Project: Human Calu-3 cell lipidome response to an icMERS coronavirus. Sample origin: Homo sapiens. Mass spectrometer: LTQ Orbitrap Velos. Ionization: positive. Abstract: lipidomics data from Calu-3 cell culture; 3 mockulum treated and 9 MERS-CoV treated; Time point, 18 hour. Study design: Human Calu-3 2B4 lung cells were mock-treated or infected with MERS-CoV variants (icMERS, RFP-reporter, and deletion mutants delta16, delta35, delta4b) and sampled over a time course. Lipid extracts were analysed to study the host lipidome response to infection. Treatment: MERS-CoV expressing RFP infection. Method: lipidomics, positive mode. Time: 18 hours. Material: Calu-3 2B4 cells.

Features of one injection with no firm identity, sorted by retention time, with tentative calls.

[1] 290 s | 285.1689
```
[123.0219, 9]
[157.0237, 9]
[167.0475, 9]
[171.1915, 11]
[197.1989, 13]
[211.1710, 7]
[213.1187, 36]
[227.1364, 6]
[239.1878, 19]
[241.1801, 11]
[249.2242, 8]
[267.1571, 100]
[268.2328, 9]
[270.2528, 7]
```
Ion formula probably C15H25O5+.

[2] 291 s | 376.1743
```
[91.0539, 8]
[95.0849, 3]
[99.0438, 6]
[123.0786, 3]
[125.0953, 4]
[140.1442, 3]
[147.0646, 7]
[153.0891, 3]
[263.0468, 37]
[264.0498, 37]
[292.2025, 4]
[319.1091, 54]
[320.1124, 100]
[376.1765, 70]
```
Ion formula probably C20H26NO6+. A better scan would help confirm this. Estimated probability 0.70.
Peak assignments: 91.0539 C7H7+ | 99.0438 C5H7O2+ | 147.0646 C6H11O4+ | 264.0498 C12H10NO6+ | 320.1124 C16H18NO6+ loss of C4H8 | 376.1765 precursor

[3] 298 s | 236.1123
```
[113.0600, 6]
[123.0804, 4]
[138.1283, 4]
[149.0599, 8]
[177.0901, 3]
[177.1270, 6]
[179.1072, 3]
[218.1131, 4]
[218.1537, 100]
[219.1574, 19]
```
Ion formula probably C9H18NO6+. A better scan would help confirm this.

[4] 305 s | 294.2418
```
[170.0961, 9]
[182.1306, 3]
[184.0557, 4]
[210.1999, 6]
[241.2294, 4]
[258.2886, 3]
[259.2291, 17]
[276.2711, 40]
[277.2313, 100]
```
Composition C18H32NO2+; not identified further. A better scan would help confirm this. Some main peaks are unassigned, so the spectrum may be mixed.

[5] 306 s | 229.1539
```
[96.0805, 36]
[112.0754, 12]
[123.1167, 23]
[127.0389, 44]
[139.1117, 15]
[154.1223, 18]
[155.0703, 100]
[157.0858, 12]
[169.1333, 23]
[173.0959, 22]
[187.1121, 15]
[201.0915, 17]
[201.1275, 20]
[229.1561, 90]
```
Composition C11H21N2O3+; not identified further. A better scan would help confirm this. Estimated probability 0.91.
Peak assignments: 96.0805 C6H10N+ | 112.0754 C6H10NO+ | 123.1167 C9H15+ | 127.0389 C6H7O3+ | 139.1117 C9H15O+ loss of C2H6N2O2 | 154.1223 C9H16NO+ loss of C2H5NO2 | 155.0703 C8H11O3+ loss of C3H10N2 | 157.0858 C8H13O3+ loss of C3H8N2 | 169.1333 C9H17N2O+ loss of C2H4O2 | 229.1561 precursor

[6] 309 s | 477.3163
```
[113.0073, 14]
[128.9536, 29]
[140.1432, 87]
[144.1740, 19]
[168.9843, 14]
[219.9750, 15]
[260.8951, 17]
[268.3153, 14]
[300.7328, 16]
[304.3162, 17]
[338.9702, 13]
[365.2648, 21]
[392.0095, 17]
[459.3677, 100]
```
By mass alone: 144.1740 C9H22N+, 140.1432 C9H18N+. Formula: undetermined. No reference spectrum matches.

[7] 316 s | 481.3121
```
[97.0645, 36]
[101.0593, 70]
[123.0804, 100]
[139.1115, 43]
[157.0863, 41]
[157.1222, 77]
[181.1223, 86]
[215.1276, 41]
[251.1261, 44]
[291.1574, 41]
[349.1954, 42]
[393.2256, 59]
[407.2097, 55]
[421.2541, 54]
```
By mass alone: 157.0863 C8H13O3+, 123.0804 C8H11O+. Formula: undetermined. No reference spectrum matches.

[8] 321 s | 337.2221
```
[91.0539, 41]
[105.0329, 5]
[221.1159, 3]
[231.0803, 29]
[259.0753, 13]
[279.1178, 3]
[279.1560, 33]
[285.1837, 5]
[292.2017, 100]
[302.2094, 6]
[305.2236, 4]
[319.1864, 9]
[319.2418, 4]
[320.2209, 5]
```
Precursor loses CH3NO to 292.2017. By mass alone: 91.0539 C7H7+. Commonly read as 91.0539 (benzyl or tropylium), though other structures fit. Formula: undetermined. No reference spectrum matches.

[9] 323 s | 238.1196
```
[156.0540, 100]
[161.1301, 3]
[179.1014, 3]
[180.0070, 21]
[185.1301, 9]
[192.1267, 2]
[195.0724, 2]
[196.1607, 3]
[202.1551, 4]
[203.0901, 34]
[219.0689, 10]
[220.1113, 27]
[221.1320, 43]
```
Ion formula probably C11H21KNO2+. Another ion of the same compound would help confirm this.

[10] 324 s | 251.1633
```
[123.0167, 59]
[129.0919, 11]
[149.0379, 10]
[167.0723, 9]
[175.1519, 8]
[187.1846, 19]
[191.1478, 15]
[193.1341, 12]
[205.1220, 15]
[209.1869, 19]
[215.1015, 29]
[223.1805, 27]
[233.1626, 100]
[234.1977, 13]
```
Ion formula probably C15H23O3+. Some main peaks are unassigned, so the spectrum may be mixed.

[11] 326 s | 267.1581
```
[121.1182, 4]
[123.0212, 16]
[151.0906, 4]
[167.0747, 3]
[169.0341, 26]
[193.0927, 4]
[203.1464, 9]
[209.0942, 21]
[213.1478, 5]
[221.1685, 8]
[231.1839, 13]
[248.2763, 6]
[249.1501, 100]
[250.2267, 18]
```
Ion formula probably C15H23O4+.

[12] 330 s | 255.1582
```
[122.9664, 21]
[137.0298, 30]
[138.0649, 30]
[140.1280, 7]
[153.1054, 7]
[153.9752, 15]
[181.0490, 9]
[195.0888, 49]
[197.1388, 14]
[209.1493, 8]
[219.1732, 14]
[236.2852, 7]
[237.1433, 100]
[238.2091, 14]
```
Ion formula probably C14H23O4+. A better scan would help confirm this. Some main peaks are unassigned, so the spectrum may be mixed.

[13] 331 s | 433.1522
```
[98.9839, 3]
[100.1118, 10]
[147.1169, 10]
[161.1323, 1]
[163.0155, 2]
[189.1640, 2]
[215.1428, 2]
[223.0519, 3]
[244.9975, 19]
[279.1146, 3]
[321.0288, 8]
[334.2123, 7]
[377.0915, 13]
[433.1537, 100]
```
Precursor loses C4H8 to 377.0915. By mass alone: 161.1323 C12H17+, 147.1169 C11H15+, 100.1118 C6H14N+. Formula: undetermined. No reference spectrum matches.

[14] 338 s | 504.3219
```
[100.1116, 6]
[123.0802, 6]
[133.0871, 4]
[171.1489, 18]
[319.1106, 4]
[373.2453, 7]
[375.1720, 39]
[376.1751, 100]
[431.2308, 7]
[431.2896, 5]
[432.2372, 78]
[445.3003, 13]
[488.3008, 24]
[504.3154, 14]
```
Ion formula probably C29H47NO4P+. Another ion of the same compound would help confirm this. Some main peaks are unassigned, so the spectrum may be mixed.

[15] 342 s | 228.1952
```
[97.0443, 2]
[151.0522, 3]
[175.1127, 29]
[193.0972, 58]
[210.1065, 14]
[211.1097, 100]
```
Ion formula probably C13H26NO2+. A better scan would help confirm this. Some main peaks are unassigned, so the spectrum may be mixed.

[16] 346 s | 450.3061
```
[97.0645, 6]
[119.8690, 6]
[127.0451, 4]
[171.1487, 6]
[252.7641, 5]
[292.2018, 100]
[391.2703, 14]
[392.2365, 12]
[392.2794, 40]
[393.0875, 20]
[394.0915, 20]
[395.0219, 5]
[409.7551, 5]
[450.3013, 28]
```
Formula: undetermined. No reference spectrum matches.

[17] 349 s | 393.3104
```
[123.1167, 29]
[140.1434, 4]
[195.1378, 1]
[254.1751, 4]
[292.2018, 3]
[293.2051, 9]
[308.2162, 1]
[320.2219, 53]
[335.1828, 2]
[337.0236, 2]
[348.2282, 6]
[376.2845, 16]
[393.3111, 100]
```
Precursor loses NH3 to 376.2845. Ranked ion formulas (unconfirmed): C23H41N2O3+ (score 0.89, explains 64%). Top candidate: [M+H]+ of C23H40N2O3. Under C23H41N2O3+: fragment formulas: 376.2845 C23H38NO3+, 320.2219 C19H30NO3+, 254.1751 C14H24NO3+, 140.1434 C9H18N+, 123.1167 C9H15+. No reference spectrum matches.

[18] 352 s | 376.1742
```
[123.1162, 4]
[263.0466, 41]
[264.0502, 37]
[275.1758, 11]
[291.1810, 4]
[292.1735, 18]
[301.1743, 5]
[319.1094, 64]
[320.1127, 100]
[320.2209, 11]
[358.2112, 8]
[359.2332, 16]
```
Ion formula probably C20H26NO6+. A better scan would help confirm this.

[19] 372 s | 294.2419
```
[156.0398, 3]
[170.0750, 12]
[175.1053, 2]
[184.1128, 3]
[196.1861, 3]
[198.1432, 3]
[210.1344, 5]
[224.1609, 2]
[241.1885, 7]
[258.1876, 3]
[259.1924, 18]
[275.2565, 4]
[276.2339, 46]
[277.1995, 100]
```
Composition C18H32NO2+; not identified further. A better scan would help confirm this. Some main peaks are unassigned, so the spectrum may be mixed.

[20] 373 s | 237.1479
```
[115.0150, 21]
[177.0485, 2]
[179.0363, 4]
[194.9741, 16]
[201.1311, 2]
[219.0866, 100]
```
Composition C14H21O3+; not identified further. A better scan would help confirm this. Some main peaks are unassigned, so the spectrum may be mixed.

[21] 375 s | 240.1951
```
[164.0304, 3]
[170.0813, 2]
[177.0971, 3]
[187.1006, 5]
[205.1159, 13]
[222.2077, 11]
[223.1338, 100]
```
Composition C14H26NO2+; not identified further. A better scan would help confirm this. Some main peaks are unassigned, so the spectrum may be mixed.

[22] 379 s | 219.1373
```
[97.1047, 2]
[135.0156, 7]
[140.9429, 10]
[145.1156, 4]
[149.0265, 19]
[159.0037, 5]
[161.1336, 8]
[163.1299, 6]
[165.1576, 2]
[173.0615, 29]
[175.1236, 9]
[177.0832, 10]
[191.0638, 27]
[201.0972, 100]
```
Composition C14H19O2+; not identified further. A better scan would help confirm this. Some main peaks are unassigned, so the spectrum may be mixed.

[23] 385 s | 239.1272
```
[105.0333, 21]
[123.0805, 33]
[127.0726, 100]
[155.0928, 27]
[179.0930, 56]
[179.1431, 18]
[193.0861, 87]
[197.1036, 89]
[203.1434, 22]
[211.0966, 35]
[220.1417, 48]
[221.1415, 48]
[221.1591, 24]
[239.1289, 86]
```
Ion formula probably C13H19O4+. A better scan would help confirm this.

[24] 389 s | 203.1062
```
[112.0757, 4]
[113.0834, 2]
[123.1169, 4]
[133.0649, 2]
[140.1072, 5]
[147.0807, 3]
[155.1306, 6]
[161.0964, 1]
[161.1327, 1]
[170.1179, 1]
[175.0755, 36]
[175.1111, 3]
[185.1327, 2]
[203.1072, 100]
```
Ion formula probably C13H15O2+. A better scan would help confirm this. Estimated probability 0.79.
Peak assignments: 133.0649 C9H9O+ loss of C4H6O | 147.0807 C10H11O+ loss of C3H4O | 175.0755 C11H11O2+ loss of C2H4 | 175.1111 C12H15O+ loss of CO | 203.1072 precursor
Chance of each structure: Ethyl methyl-p-tolylglycidate, CCOC(=O)C1OC1(C)c1ccc(C)cc1 as [M+H-H2O]+, p=0.19 | 3,4-dimethoxytricyclo[6.2.1.02,7]undeca-2(7),3,5,9-tetraene, COc1ccc2c(c1OC)C1C=CC2C1 as [M+H]+, p=0.04 | 2,3,6,7,8,9-hexahydrobenzo[g]chromen-4-one, O=C1CCOc2cc3c(cc21)CCCC3 as [M+H]+, p=0.03 | other, p=0.74

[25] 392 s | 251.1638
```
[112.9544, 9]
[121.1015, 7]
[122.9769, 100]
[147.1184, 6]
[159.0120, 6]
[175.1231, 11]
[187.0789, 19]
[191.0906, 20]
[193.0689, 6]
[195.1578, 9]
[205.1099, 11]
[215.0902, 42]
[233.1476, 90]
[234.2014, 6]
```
Composition C15H23O3+; not identified further. A better scan would help confirm this. Some main peaks are unassigned, so the spectrum may be mixed.

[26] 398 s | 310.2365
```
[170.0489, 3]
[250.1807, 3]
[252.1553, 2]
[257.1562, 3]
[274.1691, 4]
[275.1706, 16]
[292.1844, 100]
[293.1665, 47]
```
Composition C18H32NO3+; not identified further. A better scan would help confirm this. Some main peaks are unassigned, so the spectrum may be mixed.

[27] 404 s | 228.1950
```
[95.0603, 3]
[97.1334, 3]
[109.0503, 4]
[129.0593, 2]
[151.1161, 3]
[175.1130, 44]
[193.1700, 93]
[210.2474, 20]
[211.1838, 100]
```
Ion formula probably C13H26NO2+. A better scan would help confirm this. Some main peaks are unassigned, so the spectrum may be mixed.

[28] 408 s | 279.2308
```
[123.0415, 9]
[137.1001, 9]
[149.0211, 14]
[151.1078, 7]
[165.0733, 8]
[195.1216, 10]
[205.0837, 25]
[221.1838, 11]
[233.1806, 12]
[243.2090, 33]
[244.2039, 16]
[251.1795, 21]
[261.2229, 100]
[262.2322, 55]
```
Ion formula probably C18H31O2+. Some main peaks are unassigned, so the spectrum may be mixed.

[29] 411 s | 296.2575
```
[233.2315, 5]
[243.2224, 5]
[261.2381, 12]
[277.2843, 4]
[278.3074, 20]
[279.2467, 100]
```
Composition C18H34NO2+; not identified further. A better scan would help confirm this. Some main peaks are unassigned, so the spectrum may be mixed.
